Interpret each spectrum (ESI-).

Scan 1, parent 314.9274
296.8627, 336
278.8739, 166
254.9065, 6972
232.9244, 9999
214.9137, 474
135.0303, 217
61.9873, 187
Reads as inorganic or metal-containing ion. Confidence 0.80. It comes off at 3.1 min. CE 30.

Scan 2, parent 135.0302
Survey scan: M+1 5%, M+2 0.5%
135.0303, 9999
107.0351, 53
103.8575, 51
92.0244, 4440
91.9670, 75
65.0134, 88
Tentative composition C4H7O5-. Another ion of the same compound would help confirm this. It comes off at 3.1 min. CE 30.

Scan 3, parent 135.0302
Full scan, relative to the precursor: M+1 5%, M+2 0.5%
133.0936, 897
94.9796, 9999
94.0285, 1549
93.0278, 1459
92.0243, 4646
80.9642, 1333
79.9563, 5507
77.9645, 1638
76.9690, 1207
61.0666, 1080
Tentative composition C4H7O5-. Another ion of the same compound would help confirm this. Some main peaks are unassigned, so the spectrum may be mixed. It comes off at 3.1 min. CE 30.

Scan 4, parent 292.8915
292.8914, 2247 = C5H3Cl2O8S- precursor
274.8808, 9999 = C5HCl2O7S- (H2O lost)
232.9244, 2282 = C4H3Cl2O7- (COS lost)
135.0303, 1349
Tentative composition C5H3Cl2O8S-. Confidence 0.69. It comes off at 3.2 min. CE 30.

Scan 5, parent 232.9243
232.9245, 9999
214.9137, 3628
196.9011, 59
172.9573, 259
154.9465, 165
Reads as inorganic or metal-containing ion. Confidence 0.80. It comes off at 3.2 min. CE 30.

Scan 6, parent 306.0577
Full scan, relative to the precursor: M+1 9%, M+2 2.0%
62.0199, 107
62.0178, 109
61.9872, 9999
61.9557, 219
Reads as inorganic or metal-containing ion. Confidence 0.65. It comes off at 3.2 min. CE 30.

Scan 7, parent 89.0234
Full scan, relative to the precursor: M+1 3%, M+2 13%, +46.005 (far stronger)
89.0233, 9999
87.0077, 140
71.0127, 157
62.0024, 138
Ion C3H5O3-, likely [M-H]- of C3H6O3; structure open. It comes off at 3.2 min. CE 30.

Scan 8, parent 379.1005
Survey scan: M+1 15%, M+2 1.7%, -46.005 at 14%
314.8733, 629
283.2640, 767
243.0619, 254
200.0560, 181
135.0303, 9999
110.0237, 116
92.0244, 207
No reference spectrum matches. No formula scored well. It comes off at 3.2 min. CE 30.

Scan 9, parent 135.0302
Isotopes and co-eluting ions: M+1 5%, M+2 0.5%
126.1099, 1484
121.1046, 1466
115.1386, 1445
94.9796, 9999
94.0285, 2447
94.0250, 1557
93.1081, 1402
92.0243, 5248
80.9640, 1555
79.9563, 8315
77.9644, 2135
Tentative composition C4H7O5-. Another ion of the same compound would help confirm this. Some main peaks are unassigned, so the spectrum may be mixed. It comes off at 3.2 min. CE 30.

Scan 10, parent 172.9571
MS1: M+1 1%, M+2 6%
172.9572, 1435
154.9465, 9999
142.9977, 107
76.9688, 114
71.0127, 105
Reads as inorganic or metal-containing ion. Confidence 0.80. It comes off at 3.2 min. CE 30.

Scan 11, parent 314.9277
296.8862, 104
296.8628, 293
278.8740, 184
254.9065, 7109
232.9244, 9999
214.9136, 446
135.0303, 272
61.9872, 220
Reads as inorganic or metal-containing ion. Confidence 0.80. It comes off at 3.2 min. CE 30.

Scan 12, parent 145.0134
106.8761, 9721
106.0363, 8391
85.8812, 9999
Tentative composition C5H5O5-. A better scan would help confirm this. Some main peaks are unassigned, so the spectrum may be mixed. The spectrum may be mixed. It comes off at 3.2 min. CE 30.

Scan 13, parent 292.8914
292.8915, 2245 = C5H3Cl2O8S- precursor
274.8810, 9999 = C5HCl2O7S- (H2O lost)
232.9245, 2275 = C4H3Cl2O7- (COS lost)
135.0303, 1703
Tentative composition C5H3Cl2O8S-. Confidence 0.69. It comes off at 3.2 min. CE 30.

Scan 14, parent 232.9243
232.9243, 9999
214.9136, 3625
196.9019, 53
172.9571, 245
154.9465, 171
Reads as inorganic or metal-containing ion. Confidence 0.80. It comes off at 3.2 min. CE 30.

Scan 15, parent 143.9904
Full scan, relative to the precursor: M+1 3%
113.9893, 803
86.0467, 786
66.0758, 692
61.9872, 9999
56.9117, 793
Reads as inorganic or metal-containing ion. Confidence 0.65. It comes off at 3.2 min. CE 30.

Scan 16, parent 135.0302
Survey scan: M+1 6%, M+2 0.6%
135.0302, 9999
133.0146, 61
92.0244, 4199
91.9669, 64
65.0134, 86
Tentative composition C4H7O5-. Another ion of the same compound would help confirm this. It comes off at 3.2 min. CE 30.

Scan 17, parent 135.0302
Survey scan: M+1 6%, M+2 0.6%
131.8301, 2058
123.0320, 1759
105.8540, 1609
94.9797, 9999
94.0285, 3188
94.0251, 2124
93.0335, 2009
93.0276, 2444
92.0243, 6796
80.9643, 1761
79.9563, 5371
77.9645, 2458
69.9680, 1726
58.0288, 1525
Ion formula C5H3N4O-; adduct and structure open. Some main peaks are unassigned, so the spectrum may be mixed. It comes off at 3.2 min. CE 30.

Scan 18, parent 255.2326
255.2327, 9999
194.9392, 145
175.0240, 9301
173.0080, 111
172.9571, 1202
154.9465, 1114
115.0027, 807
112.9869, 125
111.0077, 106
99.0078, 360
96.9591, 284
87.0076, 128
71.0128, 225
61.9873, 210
Tentative composition C16H31O2-. A better scan would help confirm this. The spectrum may be mixed. It comes off at 3.2 min. CE 30.

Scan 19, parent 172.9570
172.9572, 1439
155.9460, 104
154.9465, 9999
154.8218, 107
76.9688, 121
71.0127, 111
Reads as inorganic or metal-containing ion. Confidence 0.80. It comes off at 3.3 min. CE 30.

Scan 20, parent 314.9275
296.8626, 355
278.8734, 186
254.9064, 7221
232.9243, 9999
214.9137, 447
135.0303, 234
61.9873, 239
Reads as inorganic or metal-containing ion. Confidence 0.80. It comes off at 3.3 min. CE 30.

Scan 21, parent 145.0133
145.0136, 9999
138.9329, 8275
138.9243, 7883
Tentative composition C5H5O5-. A better scan would help confirm this. The spectrum may be mixed. It comes off at 3.3 min. CE 30.

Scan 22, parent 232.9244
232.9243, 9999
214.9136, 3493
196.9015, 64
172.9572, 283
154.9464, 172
Reads as inorganic or metal-containing ion. Confidence 0.80. It comes off at 3.3 min. CE 30.

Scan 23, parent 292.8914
292.8914, 2358 = C5H3Cl2O8S- precursor
274.8809, 9999 = C5HCl2O7S- (H2O lost)
232.9244, 2106 = C4H3Cl2O7- (COS lost)
135.0303, 570
Tentative composition C5H3Cl2O8S-. Confidence 0.69. It comes off at 3.3 min. CE 30.

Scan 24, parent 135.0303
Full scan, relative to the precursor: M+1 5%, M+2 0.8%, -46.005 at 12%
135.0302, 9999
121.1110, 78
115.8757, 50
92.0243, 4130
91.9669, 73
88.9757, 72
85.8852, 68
Tentative composition C4H7O5-. Another ion of the same compound would help confirm this. It comes off at 3.3 min. CE 30.

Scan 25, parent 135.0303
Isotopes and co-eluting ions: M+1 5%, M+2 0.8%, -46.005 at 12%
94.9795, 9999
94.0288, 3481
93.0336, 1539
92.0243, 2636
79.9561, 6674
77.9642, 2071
Tentative composition C4H7O5-. Another ion of the same compound would help confirm this. Some main peaks are unassigned, so the spectrum may be mixed. It comes off at 3.3 min. CE 30.

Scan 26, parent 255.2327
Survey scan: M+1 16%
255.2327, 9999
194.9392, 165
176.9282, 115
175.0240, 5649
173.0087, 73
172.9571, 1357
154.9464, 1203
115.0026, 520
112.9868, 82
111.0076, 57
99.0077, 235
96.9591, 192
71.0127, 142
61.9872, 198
Tentative composition C16H31O2-. A better scan would help confirm this. It comes off at 3.3 min. CE 30.

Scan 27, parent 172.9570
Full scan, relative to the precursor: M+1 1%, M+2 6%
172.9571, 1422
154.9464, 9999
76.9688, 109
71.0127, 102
Reads as inorganic or metal-containing ion. A better scan would help confirm this. Confidence 0.77. It comes off at 3.3 min. CE 30.

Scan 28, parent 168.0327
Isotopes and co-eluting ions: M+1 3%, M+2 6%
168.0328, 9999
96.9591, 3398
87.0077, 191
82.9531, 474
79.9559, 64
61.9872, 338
Reads as inorganic or metal-containing ion. Confidence 0.80. It comes off at 3.3 min. CE 30.

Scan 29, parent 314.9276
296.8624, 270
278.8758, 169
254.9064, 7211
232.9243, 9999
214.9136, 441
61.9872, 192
Reads as inorganic or metal-containing ion. Confidence 0.80. It comes off at 3.3 min. CE 30.

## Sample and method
Source: Mus musculus
MS platform: Thermo Q Exactive HF-X Orbitrap
Sample metadata: material: Liver; genotype: wild type; extract: acetonitrile/methanol/water 4/4/2; method: HILIC negative mode; treatment: fed (control); chromatography: HILIC; Merck ZIC-HILIC (2.1x100 mm, 3.5 μm)
Project: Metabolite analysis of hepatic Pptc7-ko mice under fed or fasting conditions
